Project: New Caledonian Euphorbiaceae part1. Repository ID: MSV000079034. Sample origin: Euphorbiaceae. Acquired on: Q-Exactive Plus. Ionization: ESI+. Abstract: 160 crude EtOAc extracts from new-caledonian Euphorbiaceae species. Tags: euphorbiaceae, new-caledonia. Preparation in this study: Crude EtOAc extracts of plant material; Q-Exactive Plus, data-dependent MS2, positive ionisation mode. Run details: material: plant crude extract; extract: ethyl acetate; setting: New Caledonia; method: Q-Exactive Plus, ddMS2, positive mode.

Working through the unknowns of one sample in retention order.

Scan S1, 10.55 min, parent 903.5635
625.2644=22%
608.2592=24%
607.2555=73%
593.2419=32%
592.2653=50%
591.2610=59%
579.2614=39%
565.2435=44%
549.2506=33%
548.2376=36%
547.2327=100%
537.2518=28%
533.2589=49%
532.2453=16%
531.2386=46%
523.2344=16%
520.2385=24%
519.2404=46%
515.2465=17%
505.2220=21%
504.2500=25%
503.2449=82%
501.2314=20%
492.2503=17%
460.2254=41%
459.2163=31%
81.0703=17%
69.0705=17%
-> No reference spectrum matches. No formula scored well. Low-mass fragments fit 81.0703 C6H9+, 69.0705 C5H9+.

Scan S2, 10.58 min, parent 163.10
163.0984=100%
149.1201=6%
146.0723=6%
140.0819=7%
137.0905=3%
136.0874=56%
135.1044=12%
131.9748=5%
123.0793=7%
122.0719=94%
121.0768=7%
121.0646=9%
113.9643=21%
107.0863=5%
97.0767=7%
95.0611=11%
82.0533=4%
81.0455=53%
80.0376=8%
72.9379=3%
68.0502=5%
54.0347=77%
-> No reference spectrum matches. No formula scored well. Low-mass fragments fit 136.0874 C7H10N3+, 121.0768 C7H9N2+, 121.0646 C8H9O+, 107.0863 C8H11+, 95.0611 C5H7N2+.

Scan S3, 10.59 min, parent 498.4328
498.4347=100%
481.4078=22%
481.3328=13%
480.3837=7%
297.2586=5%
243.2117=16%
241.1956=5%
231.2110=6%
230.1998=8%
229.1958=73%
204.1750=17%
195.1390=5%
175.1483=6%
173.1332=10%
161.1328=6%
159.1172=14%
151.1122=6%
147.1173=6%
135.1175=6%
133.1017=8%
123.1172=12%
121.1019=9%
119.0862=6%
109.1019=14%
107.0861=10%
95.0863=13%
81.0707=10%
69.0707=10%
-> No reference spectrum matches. No formula scored well. Low-mass fragments fit 173.1332 C13H17+, 161.1328 C12H17+, 151.1122 C10H15O+, 123.1172 C9H15+, 119.0862 C9H11+, 109.1019 C8H13+, 107.0861 C8H11+, 95.0863 C7H11+.
